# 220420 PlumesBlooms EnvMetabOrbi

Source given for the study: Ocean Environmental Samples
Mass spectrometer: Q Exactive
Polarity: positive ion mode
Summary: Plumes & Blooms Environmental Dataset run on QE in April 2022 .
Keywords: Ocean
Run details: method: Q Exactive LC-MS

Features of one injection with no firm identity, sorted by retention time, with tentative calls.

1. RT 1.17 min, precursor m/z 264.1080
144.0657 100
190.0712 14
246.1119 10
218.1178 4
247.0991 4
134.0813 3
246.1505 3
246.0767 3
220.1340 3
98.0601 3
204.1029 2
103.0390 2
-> Likely formula C10H17NO7 ([M+H]+, ion C10H18NO7+). Confidence 0.75.
Chance of each structure for C10H17NO7 [M+H]+: CC(O)C(NC(CCCC(=O)O)C(=O)O)C(=O)O, p=0.10; 2-acetamido-5-(2,3-dihydroxypropoxy)-5-oxopentanoic acid, CC(=O)NC(CCC(=O)OCC(O)CO)C(=O)O, p=0.08; none of these, p=0.82
Assigned peaks: 144.0657: C6H10NO3+; 190.0712: C7H12NO5+ (loss of C3H6O2)

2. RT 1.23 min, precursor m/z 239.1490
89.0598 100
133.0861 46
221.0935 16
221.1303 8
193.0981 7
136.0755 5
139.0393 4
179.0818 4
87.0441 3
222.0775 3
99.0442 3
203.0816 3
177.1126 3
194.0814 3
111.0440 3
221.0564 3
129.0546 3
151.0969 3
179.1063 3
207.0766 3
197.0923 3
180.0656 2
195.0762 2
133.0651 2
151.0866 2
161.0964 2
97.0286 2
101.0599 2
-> Low-mass fragments fit 89.0598 C4H9O2+. Ranked ion formulas (unconfirmed): C10H23O6+ 0.58. Top candidate: [M+H]+ of C10H22O6. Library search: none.

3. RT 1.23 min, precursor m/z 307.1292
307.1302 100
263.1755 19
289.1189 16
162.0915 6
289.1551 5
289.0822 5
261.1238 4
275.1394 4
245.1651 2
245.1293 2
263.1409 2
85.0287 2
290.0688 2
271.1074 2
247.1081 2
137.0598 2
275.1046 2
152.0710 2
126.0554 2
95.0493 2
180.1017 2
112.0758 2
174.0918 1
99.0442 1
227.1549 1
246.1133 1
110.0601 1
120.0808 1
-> Best ion formula, uncertain: C15H19N2O5+.

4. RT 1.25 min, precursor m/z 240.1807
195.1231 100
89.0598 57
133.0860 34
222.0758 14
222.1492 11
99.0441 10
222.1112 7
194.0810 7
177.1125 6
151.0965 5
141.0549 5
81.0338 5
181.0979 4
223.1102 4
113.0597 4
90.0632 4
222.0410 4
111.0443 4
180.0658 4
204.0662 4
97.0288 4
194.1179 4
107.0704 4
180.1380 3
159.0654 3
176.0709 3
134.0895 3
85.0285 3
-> Likely formula C10H22O5 ([M+NH4]+, ion C10H26NO5+). Confidence 0.89.
Assigned peaks: 81.0338: C5H5O+; 89.0598: C4H9O2+; 99.0441: C5H7O2+; 113.0597: C6H9O2+; 151.0965: C6H15O4+ (loss of C4H11NO); 177.1125: C8H17O4+ (loss of C2H9NO); 195.1231: C8H19O5+ (loss of C2H7N)

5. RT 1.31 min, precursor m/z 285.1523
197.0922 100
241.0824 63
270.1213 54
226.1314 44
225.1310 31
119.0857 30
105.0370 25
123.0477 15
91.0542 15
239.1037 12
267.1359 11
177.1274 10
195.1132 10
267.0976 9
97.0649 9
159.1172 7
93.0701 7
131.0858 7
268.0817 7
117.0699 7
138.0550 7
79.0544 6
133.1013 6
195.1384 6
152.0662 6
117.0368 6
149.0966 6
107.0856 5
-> Precursor loses C2H4O2 to 225.1310. Low-mass fragments fit 149.0966 C10H13O+, 119.0857 C9H11+, 107.0856 C8H11+, 97.0649 C6H9O+, 93.0701 C7H9+, 91.0542 C7H7+, 79.0544 C6H7+. No confident formula. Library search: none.

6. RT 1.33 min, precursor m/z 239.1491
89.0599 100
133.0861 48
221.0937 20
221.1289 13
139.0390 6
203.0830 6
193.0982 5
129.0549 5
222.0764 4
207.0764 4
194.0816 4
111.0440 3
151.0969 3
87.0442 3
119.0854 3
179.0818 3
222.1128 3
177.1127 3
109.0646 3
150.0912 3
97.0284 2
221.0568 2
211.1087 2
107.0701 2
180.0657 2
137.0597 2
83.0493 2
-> Ranked ion formulas (unconfirmed): C10H23O6+ 0.75. Top candidate: [M+H]+ of C10H22O6. Assuming C10H23O6+: peaks explained: 129.0549 C6H9O3+, 89.0599 C4H9O2+. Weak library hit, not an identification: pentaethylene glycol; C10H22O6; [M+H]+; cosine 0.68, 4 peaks.

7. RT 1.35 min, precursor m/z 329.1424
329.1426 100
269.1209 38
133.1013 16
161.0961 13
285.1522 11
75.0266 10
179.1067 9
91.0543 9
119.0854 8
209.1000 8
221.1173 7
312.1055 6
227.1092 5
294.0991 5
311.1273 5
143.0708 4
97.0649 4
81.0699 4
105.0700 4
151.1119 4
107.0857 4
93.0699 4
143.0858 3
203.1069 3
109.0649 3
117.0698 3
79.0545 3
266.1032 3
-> Precursor loses CO2 to 285.1522, C2H4O2 to 269.1209. Low-mass fragments fit 151.1119 C10H15O+, 143.0858 C11H11+, 143.0708 C7H11O3+, 119.0854 C9H11+, 117.0698 C9H9+, 109.0649 C7H9O+, 107.0857 C8H11+, 105.0700 C8H9+, 97.0649 C6H9O+, 93.0699 C7H9+, 91.0543 C7H7+, 81.0699 C6H9+, 79.0545 C6H7+. Ranked ion formulas (unconfirmed): C16H25O5S+ 0.28. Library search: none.

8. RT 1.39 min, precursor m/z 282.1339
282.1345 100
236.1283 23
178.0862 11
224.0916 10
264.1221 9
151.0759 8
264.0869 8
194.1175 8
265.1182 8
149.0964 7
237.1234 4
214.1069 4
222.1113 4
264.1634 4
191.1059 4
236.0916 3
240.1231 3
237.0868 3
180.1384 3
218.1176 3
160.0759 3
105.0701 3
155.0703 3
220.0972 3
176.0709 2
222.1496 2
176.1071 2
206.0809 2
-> Likely formula C14H19NO5 ([M+H]+, ion C14H20NO5+). Confidence 0.88.
Chance of each structure for C14H19NO5 [M+H]+: CC(=O)C=CC=C(C)C1CNC(C(=O)O)C1CC(=O)O (in silico), p=0.22; none of these, p=0.78
Assigned peaks: 105.0701: C8H9+; 149.0964: C10H13O+; 151.0759: C9H11O2+; 155.0703: C8H11O3+; 160.0759: C10H10NO+; 176.0709: C10H10NO2+; 176.1071: C11H14NO+; 178.0862: C10H12NO2+; 180.1384: C11H18NO+; 191.1059: C12H15O2+ (loss of C2H5NO3); 194.1175: C11H16NO2+ (loss of C3H4O3); 206.0809: C11H12NO3+ (loss of C3H8O2); 214.1069: C10H16NO4+ (loss of C4H4O); 218.1176: C13H16NO2+ (loss of CH2O2 + H2O); 220.0972: C12H14NO3+ (loss of C2H6O2); 224.0916: C11H14NO4+ (loss of C3H6O); 236.0916: C12H14NO4+ (loss of C2H6O); 236.1283: C13H18NO3+ (loss of CH2O2); 240.1231: C12H18NO4+ (loss of C2H2O); 282.1345: precursor

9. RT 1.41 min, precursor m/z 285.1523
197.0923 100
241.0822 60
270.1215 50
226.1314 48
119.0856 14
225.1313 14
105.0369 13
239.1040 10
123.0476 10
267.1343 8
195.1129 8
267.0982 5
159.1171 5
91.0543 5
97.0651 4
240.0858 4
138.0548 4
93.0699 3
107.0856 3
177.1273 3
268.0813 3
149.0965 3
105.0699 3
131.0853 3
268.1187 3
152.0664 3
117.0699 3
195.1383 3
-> Precursor loses C2H4O2 to 225.1313. Low-mass fragments fit 119.0856 C9H11+. No confident formula. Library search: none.

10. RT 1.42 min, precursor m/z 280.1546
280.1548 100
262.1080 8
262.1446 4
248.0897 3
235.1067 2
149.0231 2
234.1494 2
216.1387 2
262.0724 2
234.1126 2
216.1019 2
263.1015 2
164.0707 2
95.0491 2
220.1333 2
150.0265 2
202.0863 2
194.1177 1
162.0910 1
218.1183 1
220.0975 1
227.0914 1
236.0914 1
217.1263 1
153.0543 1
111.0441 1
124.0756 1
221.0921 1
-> Best ion formula, uncertain: C15H22NO4+. Confidence 0.85.
Assigned peaks: 95.0491: C6H7O+; 111.0441: C6H7O2+; 124.0756: C7H10NO+; 149.0231: C8H5O3+; 153.0543: C8H9O3+; 162.0910: C10H12NO+; 164.0707: C9H10NO2+; 194.1177: C11H16NO2+ (loss of C4H6O2); 202.0863: C12H12NO2+ (loss of C3H10O2); 216.1019: C13H14NO2+ (loss of C2H8O2); 216.1387: C14H18NO+ (loss of CH2O2 + H2O); 218.1183: C13H16NO2+ (loss of C2H6O2); 220.0975: C12H14NO3+ (loss of C3H8O); 220.1333: C13H18NO2+ (loss of C2H4O2); 234.1126: C13H16NO3+ (loss of C2H6O); 234.1494: C14H20NO2+ (loss of CH2O2); 236.0914: C12H14NO4+ (loss of C3H8); 262.1446: C15H20NO3+ (loss of H2O); 280.1548: precursor

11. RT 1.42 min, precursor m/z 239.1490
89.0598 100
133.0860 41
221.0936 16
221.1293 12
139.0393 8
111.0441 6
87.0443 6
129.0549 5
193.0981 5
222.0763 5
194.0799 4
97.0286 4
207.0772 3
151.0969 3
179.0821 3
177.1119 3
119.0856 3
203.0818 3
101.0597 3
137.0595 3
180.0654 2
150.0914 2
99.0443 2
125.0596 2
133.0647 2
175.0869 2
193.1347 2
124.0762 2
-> Low-mass fragments fit 89.0598 C4H9O2+. Ranked ion formulas (unconfirmed): C10H23O6+ 0.33. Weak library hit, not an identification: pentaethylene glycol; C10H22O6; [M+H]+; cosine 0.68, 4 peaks.

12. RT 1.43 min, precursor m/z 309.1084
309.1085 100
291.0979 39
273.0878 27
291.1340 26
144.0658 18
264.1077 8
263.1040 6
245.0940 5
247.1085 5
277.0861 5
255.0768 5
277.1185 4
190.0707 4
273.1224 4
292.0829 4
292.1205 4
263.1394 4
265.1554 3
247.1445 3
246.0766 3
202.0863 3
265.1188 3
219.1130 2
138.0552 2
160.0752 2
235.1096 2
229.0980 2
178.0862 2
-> Likely formula C14H16N2O6 ([M+H]+, ion C14H17N2O6+). Confidence 0.87.
Assigned peaks: 138.0552: C7H8NO2+; 144.0658: C6H10NO3+; 160.0752: C10H10NO+; 178.0862: C10H12NO2+; 190.0707: C7H12NO5+; 202.0863: C12H12NO2+; 219.1130: C12H15N2O2+ (loss of C2H2O4); 229.0980: C13H13N2O2+ (loss of CH4O4); 246.0766: C13H12NO4+ (loss of CH5NO2); 247.1085: C13H15N2O3+ (loss of CH2O3); 255.0768: C14H11N2O3+ (loss of 3 H2O); 265.1188: C13H17N2O4+ (loss of CO2); 273.0878: C14H13N2O4+ (loss of 2 H2O); 291.0979: C14H15N2O5+ (loss of H2O); 309.1085: precursor

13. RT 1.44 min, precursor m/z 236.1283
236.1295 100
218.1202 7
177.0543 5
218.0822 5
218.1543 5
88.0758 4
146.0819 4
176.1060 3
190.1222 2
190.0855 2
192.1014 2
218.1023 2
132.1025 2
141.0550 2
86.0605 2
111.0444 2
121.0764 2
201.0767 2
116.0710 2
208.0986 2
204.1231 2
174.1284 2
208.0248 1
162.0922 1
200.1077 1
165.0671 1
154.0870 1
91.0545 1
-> The ion is C13H18NO3+. Confidence 0.99.
Assigned peaks: 86.0605: C4H8NO+; 88.0758: C4H10NO+; 91.0545: C7H7+; 111.0444: C6H7O2+; 116.0710: C5H10NO2+; 132.1025: C6H14NO2+; 141.0550: C7H9O3+ (loss of C6H9N); 146.0819: C6H12NO3+ (loss of C7H6); 154.0870: C8H12NO2+ (loss of C5H6O); 162.0922: C10H12NO+ (loss of C3H6O2); 174.1284: C12H16N+ (loss of CH2O3); 177.0543: C10H9O3+ (loss of C3H9N); 190.0855: C11H12NO2+ (loss of C2H6O); 190.1222: C12H16NO+ (loss of CH2O2); 192.1014: C11H14NO2+ (loss of C2H4O); 200.1077: C13H14NO+ (loss of 2 H2O); 236.1295: precursor

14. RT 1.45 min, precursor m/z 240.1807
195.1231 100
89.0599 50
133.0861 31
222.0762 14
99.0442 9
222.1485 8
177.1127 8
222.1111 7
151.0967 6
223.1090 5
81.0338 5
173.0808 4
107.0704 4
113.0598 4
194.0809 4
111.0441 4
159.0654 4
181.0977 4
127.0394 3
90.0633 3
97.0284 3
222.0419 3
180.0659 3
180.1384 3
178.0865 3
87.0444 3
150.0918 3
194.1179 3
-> Likely formula C10H22O5 ([M+NH4]+, ion C10H26NO5+). Confidence 0.90.
Assigned peaks: 81.0338: C5H5O+; 89.0599: C4H9O2+; 99.0442: C5H7O2+; 107.0704: C4H11O3+; 113.0598: C6H9O2+; 151.0967: C6H15O4+ (loss of C4H11NO); 177.1127: C8H17O4+ (loss of C2H9NO); 195.1231: C8H19O5+ (loss of C2H7N)

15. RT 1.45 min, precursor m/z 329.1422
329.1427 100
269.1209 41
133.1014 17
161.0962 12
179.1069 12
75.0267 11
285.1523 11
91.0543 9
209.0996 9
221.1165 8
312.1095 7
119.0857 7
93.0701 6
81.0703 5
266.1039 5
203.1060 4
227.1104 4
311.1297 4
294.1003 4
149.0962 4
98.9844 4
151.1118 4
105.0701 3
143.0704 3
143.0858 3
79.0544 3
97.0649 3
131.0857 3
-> Precursor loses CO2 to 285.1523, C2H4O2 to 269.1209. Ranked ion formulas (unconfirmed): C16H25O5S+ 0.75. Top candidate: [M+H]+ of C16H24O5S. Assuming C16H25O5S+: peaks explained: 285.1523 C15H25O3S+, 269.1209 C14H21O3S+, 227.1104 C12H19O2S+, 221.1165 C13H17O3+, 209.0996 C12H17OS+, 203.1060 C13H15O2+, 179.1069 C11H15O2+, 161.0962 C11H13O+, 151.1118 C10H15O+, 149.0962 C10H13O+, 143.0858 C11H11+, 143.0704 C7H11O3+, 131.0857 C10H11+, 119.0857 C9H11+, 105.0701 C8H9+, 97.0649 C6H9O+, 93.0701 C7H9+, 91.0543 C7H7+, 81.0703 C6H9+, 79.0544 C6H7+, 75.0267 C3H7S+. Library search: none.

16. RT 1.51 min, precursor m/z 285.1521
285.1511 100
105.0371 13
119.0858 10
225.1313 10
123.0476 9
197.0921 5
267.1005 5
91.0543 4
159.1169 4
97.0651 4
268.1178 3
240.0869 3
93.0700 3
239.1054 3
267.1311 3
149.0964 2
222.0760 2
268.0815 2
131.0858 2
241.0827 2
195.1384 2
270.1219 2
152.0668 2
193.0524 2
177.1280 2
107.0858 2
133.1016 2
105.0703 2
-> Best ion formula, uncertain: C15H25O3S+. Confidence 0.53.
Assigned peaks: 91.0543: C7H7+; 93.0700: C7H9+; 97.0651: C6H9O+; 105.0371: C4H9OS+; 105.0703: C8H9+; 107.0858: C8H11+; 119.0858: C9H11+; 123.0476: C4H11O2S+; 131.0858: C10H11+; 149.0964: C10H13O+; 177.1280: C12H17O+; 195.1384: C12H19O2+ (loss of C3H6OS); 225.1313: C13H21OS+ (loss of C2H4O2); 285.1511: precursor

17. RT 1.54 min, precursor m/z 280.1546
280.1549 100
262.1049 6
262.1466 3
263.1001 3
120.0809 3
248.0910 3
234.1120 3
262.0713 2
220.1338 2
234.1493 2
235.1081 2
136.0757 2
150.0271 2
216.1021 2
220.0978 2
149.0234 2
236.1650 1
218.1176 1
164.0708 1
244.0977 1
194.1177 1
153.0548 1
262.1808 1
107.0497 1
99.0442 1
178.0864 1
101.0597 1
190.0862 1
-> Best ion formula, uncertain: C15H22NO4+. Confidence 0.76.
Assigned peaks: 99.0442: C5H7O2+; 101.0597: C5H9O2+; 107.0497: C7H7O+; 120.0809: C8H10N+; 136.0757: C8H10NO+; 149.0234: C8H5O3+; 153.0548: C8H9O3+; 164.0708: C9H10NO2+; 178.0864: C10H12NO2+; 190.0862: C11H12NO2+ (loss of C4H10O2); 194.1177: C11H16NO2+ (loss of C4H6O2); 216.1021: C13H14NO2+ (loss of C2H8O2); 218.1176: C13H16NO2+ (loss of C2H6O2); 220.0978: C12H14NO3+ (loss of C3H8O); 220.1338: C13H18NO2+ (loss of C2H4O2); 234.1120: C13H16NO3+ (loss of C2H6O); 234.1493: C14H20NO2+ (loss of CH2O2); 236.1650: C14H22NO2+ (loss of CO2); 280.1549: precursor

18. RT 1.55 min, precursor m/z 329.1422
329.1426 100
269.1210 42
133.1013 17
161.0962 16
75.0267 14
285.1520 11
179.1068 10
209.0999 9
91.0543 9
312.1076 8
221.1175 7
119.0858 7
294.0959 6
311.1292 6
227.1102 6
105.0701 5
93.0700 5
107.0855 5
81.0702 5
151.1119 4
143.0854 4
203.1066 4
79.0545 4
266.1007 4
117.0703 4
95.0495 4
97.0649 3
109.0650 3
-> Precursor loses CO2 to 285.1520, C2H4O2 to 269.1210. Ranked ion formulas (unconfirmed): C16H25O5S+ 0.82. Top candidate: [M+H]+ of C16H24O5S. Assuming C16H25O5S+: assigned ions: 285.1520 C15H25O3S+, 269.1210 C14H21O3S+, 227.1102 C12H19O2S+, 221.1175 C13H17O3+, 209.0999 C12H17OS+, 203.1066 C13H15O2+, 179.1068 C11H15O2+, 161.0962 C11H13O+, 151.1119 C10H15O+, 143.0854 C11H11+, 119.0858 C9H11+, 117.0703 C9H9+, 109.0650 C7H9O+, 107.0855 C8H11+, 105.0701 C8H9+, 97.0649 C6H9O+, 95.0495 C6H7O+, 93.0700 C7H9+, 91.0543 C7H7+, 81.0702 C6H9+, 79.0545 C6H7+, 75.0267 C3H7S+. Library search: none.

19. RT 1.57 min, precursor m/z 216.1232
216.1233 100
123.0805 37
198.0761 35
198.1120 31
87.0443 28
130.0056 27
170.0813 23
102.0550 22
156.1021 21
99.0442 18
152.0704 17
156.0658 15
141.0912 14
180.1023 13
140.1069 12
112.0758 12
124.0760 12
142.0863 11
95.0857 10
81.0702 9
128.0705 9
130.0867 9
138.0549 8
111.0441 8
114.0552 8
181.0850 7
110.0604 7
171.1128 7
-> Likely formula C10H17NO4 ([M+H]+, ion C10H18NO4+). Confidence 0.82.
Assigned peaks: 81.0702: C6H9+; 87.0443: C4H7O2+; 95.0857: C7H11+; 99.0442: C5H7O2+; 102.0550: C4H8NO2+; 110.0604: C6H8NO+; 111.0441: C6H7O2+; 112.0758: C6H10NO+; 114.0552: C5H8NO2+; 123.0805: C8H11O+ (loss of C2H7NO3); 124.0760: C7H10NO+ (loss of C3H8O3); 128.0705: C6H10NO2+ (loss of C4H8O2); 130.0867: C6H12NO2+ (loss of C4H6O2); 138.0549: C7H8NO2+ (loss of C3H10O2); 140.1069: C8H14NO+ (loss of C2H4O3); 141.0912: C8H13O2+ (loss of C2H5NO2); 142.0863: C7H12NO2+ (loss of C3H6O2); 152.0704: C8H10NO2+ (loss of C2H8O2); 156.0658: C7H10NO3+ (loss of C3H8O); 156.1021: C8H14NO2+ (loss of C2H4O2); 170.0813: C8H12NO3+ (loss of C2H6O); 180.1023: C10H14NO2+ (loss of 2 H2O); 198.1120: C10H16NO3+ (loss of H2O); 216.1233: precursor
